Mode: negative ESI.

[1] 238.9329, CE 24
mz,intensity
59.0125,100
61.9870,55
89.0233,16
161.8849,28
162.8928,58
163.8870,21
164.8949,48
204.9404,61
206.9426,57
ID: Likely inorganic or metal-containing ion. The spectrum may be mixed. RT 15.3 min.

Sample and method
Sample origin: Homo sapiens
MS platform: Thermo Q Exactive Orbitrap
Preparation in this study: Cells extracted with cold methanol (2e6 cells/mL), 30 min at -20C, clarified by centrifugation. Reversed-phase UPLC HSS T3, Q Exactive Orbitrap, top10 DDA, positive and negative modes; LipidSearch.
Material: cultured cells
Strain: mobilized peripheral blood CD34+ cells
This injection: group: mPB-CD34+; chromatography: Reversed phase; ACQUITY UPLC HSS T3 (150 x 2.1mm,1.8um)
Project: IFN-inducible phospholipid levels govern endosomal antiviral immunity
